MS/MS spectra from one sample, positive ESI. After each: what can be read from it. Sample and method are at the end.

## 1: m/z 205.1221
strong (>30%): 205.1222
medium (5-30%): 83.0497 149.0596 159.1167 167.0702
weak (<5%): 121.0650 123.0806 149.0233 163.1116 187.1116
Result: Ion formula C13H17O2+; adduct and structure open. Confidence 0.99. tR 571 s.
Peaks:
  83.0497 = C5H7O+
  121.0650 = C8H9O+
  149.0596 = C9H9O2+
  159.1167 = C12H15+
  163.1116 = C11H15O+
  187.1116 = C13H15O+
  205.1222 = C13H17O2+ precursor

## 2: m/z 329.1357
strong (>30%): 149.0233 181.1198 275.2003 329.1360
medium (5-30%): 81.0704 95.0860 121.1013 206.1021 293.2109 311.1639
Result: Fragments with one fitting formula: 149.0233 C8H5O3+, 95.0860 C7H11+, 81.0704 C6H9+. tR 513 s.

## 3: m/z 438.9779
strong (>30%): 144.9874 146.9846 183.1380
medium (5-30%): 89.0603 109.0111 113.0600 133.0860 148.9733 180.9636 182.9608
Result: Fragments with one fitting formula: 133.0860 C6H13O3+, 113.0600 C6H9O2+, 89.0603 C4H9O2+. tR 470 s.

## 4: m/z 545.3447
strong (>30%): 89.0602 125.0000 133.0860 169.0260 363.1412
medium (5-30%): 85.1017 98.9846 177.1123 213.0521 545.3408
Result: Tentatively CCCCCCCCCCCCCOCCOCCOCCOCCOCCOCCOP(=O)(O)O or a related isomer (C25H53O10P, [M+H]+). Class: Organic phosphoric acids and derivatives. Confidence 0.50. tR 617 s.
Possible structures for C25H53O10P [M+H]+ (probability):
  CCCCCCCCCCCCCOCCOCCOCCOCCOCCOCCOP(=O)(O)O, p=0.13
  CC(C)CCCCCCCCCCOCCOCCOCCOCCOCCOCCOP(=O)(O)O, p=0.08
  something else, p=0.79
Peaks:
  85.1017 = C6H13+
  89.0602 = C4H9O2+
  98.9846 = H4O4P+
  125.0000 = C2H6O4P+
  133.0860 = C6H13O3+
  169.0260 = C4H10O5P+
  177.1123 = C8H17O4+
  213.0521 = C6H14O6P+
  545.3408 = C25H54O10P+ precursor

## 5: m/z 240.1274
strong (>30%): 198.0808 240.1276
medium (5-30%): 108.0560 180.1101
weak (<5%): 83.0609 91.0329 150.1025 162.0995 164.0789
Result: C10H18N5S+; most likely C10H17N5S as [M+H]+. No structure assigned. Class: Triazines. Confidence 0.84. tR 393 s.
Peaks:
  83.0609 = C4H7N2+
  91.0329 = C2H7N2S+
  108.0560 = C5H6N3+
  150.1025 = C8H12N3+
  198.0808 = C7H12N5S+
  240.1276 = C10H18N5S+ precursor

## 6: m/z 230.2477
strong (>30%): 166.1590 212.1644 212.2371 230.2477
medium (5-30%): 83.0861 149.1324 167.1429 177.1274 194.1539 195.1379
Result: C14H32NO+; most likely C14H31NO as [M+H]+. No structure assigned. Much of the strong signal is not assigned to this ion. tR 396 s.

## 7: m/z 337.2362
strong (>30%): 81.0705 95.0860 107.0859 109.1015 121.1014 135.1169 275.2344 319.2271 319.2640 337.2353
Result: Precursor loses H2O to 319.2271. Fragments with one fitting formula: 135.1169 C10H15+, 109.1015 C8H13+, 107.0859 C8H11+, 95.0860 C7H11+, 81.0705 C6H9+. tR 594 s.

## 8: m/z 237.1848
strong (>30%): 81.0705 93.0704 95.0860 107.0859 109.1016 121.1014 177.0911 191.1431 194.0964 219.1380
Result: C15H25O2+; most likely C15H24O2 as [M+H]+. No structure assigned. Confidence 0.76. tR 490 s.
Peaks:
  81.0705 = C6H9+
  93.0704 = C7H9+
  95.0860 = C7H11+
  107.0859 = C8H11+
  109.1016 = C8H13+
  191.1431 = C13H19O+

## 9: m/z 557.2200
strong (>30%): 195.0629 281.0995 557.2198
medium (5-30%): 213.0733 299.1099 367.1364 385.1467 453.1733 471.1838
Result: Likely CC(O)CC(=O)OC(C)CC(=O)OC(C)CC(=O)OC(C)CC(=O)OC(C)CC(=O)OC(C)CC(=O)O (C24H38O13, [M+Na]+). Class: Carboxylic acids and derivatives. Confidence 0.79. tR 483 s.
Possible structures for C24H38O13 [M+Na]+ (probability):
  CC(O)CC(=O)OC(C)CC(=O)OC(C)CC(=O)OC(C)CC(=O)OC(C)CC(=O)OC(C)CC(=O)O, p=0.79
  something else, p=0.21
Peaks:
  195.0629 = C8H12NaO4+
  213.0733 = C8H14NaO5+
  281.0995 = C12H18NaO6+
  367.1364 = C16H24NaO8+
  453.1733 = C20H30NaO10+
  471.1838 = C20H32NaO11+
  557.2198 = C24H38NaO13+ precursor

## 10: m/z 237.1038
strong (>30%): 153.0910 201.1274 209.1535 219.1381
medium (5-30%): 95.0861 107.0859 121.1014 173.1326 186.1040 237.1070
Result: Ion formula probably C14H18ClO+. Confidence 0.65. tR 596 s.
Peaks:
  95.0861 = C7H11+
  107.0859 = C8H11+
  173.1326 = C13H17+
  201.1274 = C14H17O+
  237.1070 = C14H18ClO+ precursor

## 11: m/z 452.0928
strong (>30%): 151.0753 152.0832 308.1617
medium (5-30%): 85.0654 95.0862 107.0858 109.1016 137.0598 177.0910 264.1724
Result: Fragments with one fitting formula: 109.1016 C8H13+, 107.0858 C8H11+, 95.0862 C7H11+, 85.0654 C5H9O+. tR 562 s.

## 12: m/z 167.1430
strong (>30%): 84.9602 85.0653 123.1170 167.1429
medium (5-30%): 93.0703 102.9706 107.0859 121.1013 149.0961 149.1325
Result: Ion formula C11H19O+; adduct and structure open. Confidence 1.00. tR 431 s.
Possible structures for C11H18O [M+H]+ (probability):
  2,6,6-Trimethyl-1-cyclohexene-1-acetaldehyde, CC1=C(CC=O)C(C)(C)CCC1, p=0.24
  something else, p=0.76
Peaks:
  85.0653 = C5H9O+
  93.0703 = C7H9+
  107.0859 = C8H11+
  123.1170 = C9H15+
  149.1325 = C11H17+
  167.1429 = C11H19O+ precursor

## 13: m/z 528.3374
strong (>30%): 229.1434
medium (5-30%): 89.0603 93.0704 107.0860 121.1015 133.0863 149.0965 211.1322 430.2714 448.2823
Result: Fragments with one fitting formula: 149.0965 C10H13O+, 133.0863 C6H13O3+, 107.0860 C8H11+, 93.0704 C7H9+, 89.0603 C4H9O2+. tR 377 s.

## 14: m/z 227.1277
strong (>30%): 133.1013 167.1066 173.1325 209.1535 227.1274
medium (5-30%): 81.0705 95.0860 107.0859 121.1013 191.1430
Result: C12H19O4+; most likely C12H18O4 as [M+H]+. No structure assigned. Confidence 0.71. tR 490 s.
Peaks:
  81.0705 = C6H9+
  95.0860 = C7H11+
  107.0859 = C8H11+
  133.1013 = C10H13+
  167.1066 = C10H15O2+
  227.1274 = C12H19O4+ precursor

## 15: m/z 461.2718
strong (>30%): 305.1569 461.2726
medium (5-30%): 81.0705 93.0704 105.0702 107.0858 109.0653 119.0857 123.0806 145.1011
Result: Ion formula C21H42NaO9+; adduct and structure open. Another ion of the same compound would help confirm this. tR 472 s.

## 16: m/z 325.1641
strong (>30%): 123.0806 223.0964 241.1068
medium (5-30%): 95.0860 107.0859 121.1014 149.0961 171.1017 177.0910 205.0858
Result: C17H25O6+; most likely C17H24O6 as [M+H]+. No structure assigned. Confidence 0.71. tR 527 s.
Peaks:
  95.0860 = C7H11+
  107.0859 = C8H11+
  149.0961 = C10H13O+
  171.1017 = C9H15O3+
  177.0910 = C11H13O2+
  205.0858 = C12H13O3+
  223.0964 = C12H15O4+
  241.1068 = C12H17O5+

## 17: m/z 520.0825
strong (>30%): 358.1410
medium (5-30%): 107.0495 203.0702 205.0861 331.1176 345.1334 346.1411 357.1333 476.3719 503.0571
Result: Precursor loses NH3 to 503.0571. Fragments with one fitting formula: 107.0495 C7H7O+. tR 530 s.

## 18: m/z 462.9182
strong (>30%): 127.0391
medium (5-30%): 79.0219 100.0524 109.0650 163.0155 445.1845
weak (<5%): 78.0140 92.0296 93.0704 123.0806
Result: Fragments with one fitting formula: 127.0391 C6H7O3+, 109.0650 C7H9O+. tR 371 s.

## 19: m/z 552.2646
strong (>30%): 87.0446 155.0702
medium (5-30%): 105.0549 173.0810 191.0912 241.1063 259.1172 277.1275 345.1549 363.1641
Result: Likely CC(O)CC(=O)OC(C)CC(=O)OC(C)CC(=O)OC(C)CC(=O)OC(C)CC(=O)OC(C)CC(=O)O (C24H38O13, [M+NH4]+). Class: Carboxylic acids and derivatives. Confidence 0.75. tR 484 s.
Possible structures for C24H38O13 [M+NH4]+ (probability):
  CC(O)CC(=O)OC(C)CC(=O)OC(C)CC(=O)OC(C)CC(=O)OC(C)CC(=O)OC(C)CC(=O)O, p=0.75
  something else, p=0.25
Peaks:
  87.0446 = C4H7O2+
  105.0549 = C4H9O3+
  155.0702 = C8H11O3+
  173.0810 = C8H13O4+
  191.0912 = C8H15O5+
  345.1549 = C16H25O8+

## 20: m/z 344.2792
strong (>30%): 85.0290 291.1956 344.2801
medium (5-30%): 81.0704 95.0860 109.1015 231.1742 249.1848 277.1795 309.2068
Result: Ion formula probably C19H38NO4+. Confidence 0.87. tR 569 s.
Peaks:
  81.0704 = C6H9+
  85.0290 = C4H5O2+
  95.0860 = C7H11+
  109.1015 = C8H13+
  231.1742 = C16H23O+
  249.1848 = C16H25O2+
  344.2801 = C19H38NO4+ precursor

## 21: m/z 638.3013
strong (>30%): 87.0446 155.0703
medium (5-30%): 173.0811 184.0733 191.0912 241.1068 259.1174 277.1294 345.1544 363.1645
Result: Likely CC(O)CC(=O)OC(C)CC(=O)OC(C)CC(=O)OC(C)CC(=O)OC(C)CC(=O)OC(C)CC(=O)OC(C)CC(=O)O (C28H44O15, [M+NH4]+). Confidence 0.74. tR 527 s.
Possible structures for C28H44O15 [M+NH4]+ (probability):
  CC(O)CC(=O)OC(C)CC(=O)OC(C)CC(=O)OC(C)CC(=O)OC(C)CC(=O)OC(C)CC(=O)OC(C)CC(=O)O, p=0.74
  something else, p=0.26
Peaks:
  87.0446 = C4H7O2+
  155.0703 = C8H11O3+
  173.0811 = C8H13O4+
  184.0733 = C9H12O4+•
  191.0912 = C8H15O5+
  241.1068 = C12H17O5+
  259.1174 = C12H19O6+
  277.1294 = C12H21O7+
  345.1544 = C16H25O8+

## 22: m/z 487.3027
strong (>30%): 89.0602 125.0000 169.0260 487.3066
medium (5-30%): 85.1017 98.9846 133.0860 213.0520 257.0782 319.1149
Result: Tentatively CCCCCCCCCCCCOCCOCCOCCOCCOCCOP(=O)(O)O or a related isomer (C22H47O9P, [M+H]+). Confidence 0.64. tR 613 s.
Possible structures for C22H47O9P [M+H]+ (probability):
  CCCCCCCCCCCCOCCOCCOCCOCCOCCOP(=O)(O)O, p=0.64
  something else, p=0.36
Peaks:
  85.1017 = C6H13+
  89.0602 = C4H9O2+
  98.9846 = H4O4P+
  125.0000 = C2H6O4P+
  133.0860 = C6H13O3+
  169.0260 = C4H10O5P+
  213.0520 = C6H14O6P+
  257.0782 = C8H18O7P+
  487.3066 = C22H48O9P+ precursor

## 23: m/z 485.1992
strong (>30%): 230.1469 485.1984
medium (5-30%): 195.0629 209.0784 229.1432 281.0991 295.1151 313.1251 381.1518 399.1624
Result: C21H34NaO11+; most likely C21H34O11 as [M+Na]+. No structure assigned. tR 468 s.

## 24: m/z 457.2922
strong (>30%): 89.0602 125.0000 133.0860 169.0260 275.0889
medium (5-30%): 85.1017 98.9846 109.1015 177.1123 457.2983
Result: Fragments with one fitting formula: 133.0860 C6H13O3+, 109.1015 C8H13+, 89.0602 C4H9O2+, 85.1017 C6H13+. tR 617 s.

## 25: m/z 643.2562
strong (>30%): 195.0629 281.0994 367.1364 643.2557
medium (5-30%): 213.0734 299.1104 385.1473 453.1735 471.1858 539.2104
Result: Likely CC(O)CC(=O)OC(C)CC(=O)OC(C)CC(=O)OC(C)CC(=O)OC(C)CC(=O)OC(C)CC(=O)OC(C)CC(=O)O (C28H44O15, [M+Na]+). Class: Carboxylic acids and derivatives. Confidence 0.78. tR 528 s.
Possible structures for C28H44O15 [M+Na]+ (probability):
  CC(O)CC(=O)OC(C)CC(=O)OC(C)CC(=O)OC(C)CC(=O)OC(C)CC(=O)OC(C)CC(=O)OC(C)CC(=O)O, p=0.78
  something else, p=0.22
Peaks:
  195.0629 = C8H12NaO4+
  213.0734 = C8H14NaO5+
  281.0994 = C12H18NaO6+
  299.1104 = C12H20NaO7+
  367.1364 = C16H24NaO8+
  385.1473 = C16H26NaO9+
  453.1735 = C20H30NaO10+
  471.1858 = C20H32NaO11+
  539.2104 = C24H36NaO12+
  643.2557 = C28H44NaO15+ precursor

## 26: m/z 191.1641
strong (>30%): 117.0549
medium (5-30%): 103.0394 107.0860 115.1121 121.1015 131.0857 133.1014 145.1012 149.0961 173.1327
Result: Ion formula probably C10H23O3+. The call may need more than this one scan. Much of the strong signal is not assigned to this ion. tR 411 s.

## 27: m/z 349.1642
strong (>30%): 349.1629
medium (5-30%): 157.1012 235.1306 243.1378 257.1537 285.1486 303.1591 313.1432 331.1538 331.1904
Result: Precursor loses H2O to 331.1538, 2 H2O to 313.1432, CH2O2 to 303.1591, CH2O2 + H2O to 285.1486. Fragments with one fitting formula: 157.1012 C12H13+. tR 410 s.

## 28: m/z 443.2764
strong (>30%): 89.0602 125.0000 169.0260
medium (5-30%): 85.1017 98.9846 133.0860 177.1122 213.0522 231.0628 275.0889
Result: Tentatively CCCCCCCCCCCCOCCOCCOCCOCCOP(=O)(O)O or a related isomer (C20H43O8P, [M+H]+). Class: Organic phosphoric acids and derivatives. Confidence 0.63. tR 609 s.
Possible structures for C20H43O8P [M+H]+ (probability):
  CCCCCCCCCCCCOCCOCCOCCOCCOP(=O)(O)O, p=0.63
  something else, p=0.37
Peaks:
  85.1017 = C6H13+
  89.0602 = C4H9O2+
  98.9846 = H4O4P+
  125.0000 = C2H6O4P+
  133.0860 = C6H13O3+
  169.0260 = C4H10O5P+
  177.1122 = C8H17O4+
  213.0522 = C6H14O6P+
  231.0628 = C6H16O7P+
  275.0889 = C8H20O8P+

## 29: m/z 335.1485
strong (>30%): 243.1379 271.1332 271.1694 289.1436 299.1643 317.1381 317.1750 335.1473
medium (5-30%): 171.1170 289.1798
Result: Precursor loses H2O to 317.1381, CH2O2 to 289.1436, CH2O2 + H2O to 271.1332. Fragments with one fitting formula: 171.1170 C13H15+. tR 405 s.

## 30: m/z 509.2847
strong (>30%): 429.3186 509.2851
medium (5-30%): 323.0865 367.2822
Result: Tentatively CCCCCCCCCCCCOCCOCCOCCOCCOCCOP(=O)(O)O or a related isomer (C22H47O9P, [M+Na]+). Confidence 0.59. tR 613 s.
Possible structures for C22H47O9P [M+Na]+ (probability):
  CCCCCCCCCCCCOCCOCCOCCOCCOCCOP(=O)(O)O, p=0.59
  something else, p=0.41
Peaks:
  367.2822 = C20H40NaO4+
  429.3186 = C22H46NaO6+
  509.2851 = C22H47NaO9P+ precursor

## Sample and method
Source given for the study: environmental samples
Acquired on: Q Exactive
Preparation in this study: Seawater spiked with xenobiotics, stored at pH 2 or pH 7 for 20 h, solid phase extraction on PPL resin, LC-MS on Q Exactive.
This injection: material: seawater extracted on PPL resin; storage ph: 2; time: 20 h; setting: coastal seawater pier; dose: 100 ng; treatment: xenobiotic mix spike
Project: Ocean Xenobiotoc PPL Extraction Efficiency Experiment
Keywords: DOM, Xenobiotics, PPL Solid Phase Extraction, Extraction Efficiency, Non-Targeted Screening
